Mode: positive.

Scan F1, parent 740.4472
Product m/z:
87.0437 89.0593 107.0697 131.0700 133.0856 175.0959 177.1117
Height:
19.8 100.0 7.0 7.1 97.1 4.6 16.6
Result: Candidate ion formulas, none certain: C39H67NO10P+, score 0.17. tR 271 s.

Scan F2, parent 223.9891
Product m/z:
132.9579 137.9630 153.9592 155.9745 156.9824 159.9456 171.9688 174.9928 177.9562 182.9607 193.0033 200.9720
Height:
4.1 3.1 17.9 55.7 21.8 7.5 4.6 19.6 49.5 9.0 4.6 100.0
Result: Reads as inorganic or metal-containing ion. tR 33 s.

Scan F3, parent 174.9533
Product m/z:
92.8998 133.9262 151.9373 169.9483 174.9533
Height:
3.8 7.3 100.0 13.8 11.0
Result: Reads as inorganic or metal-containing ion. tR 583 s.

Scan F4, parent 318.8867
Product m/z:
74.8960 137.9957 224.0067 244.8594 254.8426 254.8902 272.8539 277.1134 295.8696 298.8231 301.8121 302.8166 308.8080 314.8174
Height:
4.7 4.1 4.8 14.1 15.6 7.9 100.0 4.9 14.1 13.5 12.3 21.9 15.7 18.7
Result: Reads as inorganic or metal-containing ion. tR 874 s.

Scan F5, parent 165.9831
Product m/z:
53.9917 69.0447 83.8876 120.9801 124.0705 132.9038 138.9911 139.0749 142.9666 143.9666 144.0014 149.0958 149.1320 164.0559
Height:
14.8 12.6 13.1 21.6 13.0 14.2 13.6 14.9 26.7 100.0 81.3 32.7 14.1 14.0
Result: Not annotated. tR 63 s.

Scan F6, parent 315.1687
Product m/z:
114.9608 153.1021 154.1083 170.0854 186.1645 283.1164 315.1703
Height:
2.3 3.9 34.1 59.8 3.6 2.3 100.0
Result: Unknown. tR 583 s.

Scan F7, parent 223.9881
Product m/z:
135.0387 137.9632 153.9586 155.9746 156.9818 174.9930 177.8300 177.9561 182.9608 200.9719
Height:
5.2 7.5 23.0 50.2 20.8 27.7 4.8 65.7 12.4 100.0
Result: Reads as inorganic or metal-containing ion. tR 267 s.

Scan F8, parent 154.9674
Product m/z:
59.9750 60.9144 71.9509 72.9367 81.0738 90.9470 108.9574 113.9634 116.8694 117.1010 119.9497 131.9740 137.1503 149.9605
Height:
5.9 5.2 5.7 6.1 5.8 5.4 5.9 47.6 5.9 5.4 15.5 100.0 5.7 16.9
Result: Reads as inorganic or metal-containing ion. tR 33 s.

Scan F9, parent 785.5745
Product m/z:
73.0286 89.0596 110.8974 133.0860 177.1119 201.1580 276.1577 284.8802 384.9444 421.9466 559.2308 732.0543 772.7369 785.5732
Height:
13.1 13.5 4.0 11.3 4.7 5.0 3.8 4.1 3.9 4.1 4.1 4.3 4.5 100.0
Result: Unassigned. tR 835 s.

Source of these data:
Acquired on: LTQ Orbitrap Elite
Method: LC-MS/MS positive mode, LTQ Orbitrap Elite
Run type: blank
Project: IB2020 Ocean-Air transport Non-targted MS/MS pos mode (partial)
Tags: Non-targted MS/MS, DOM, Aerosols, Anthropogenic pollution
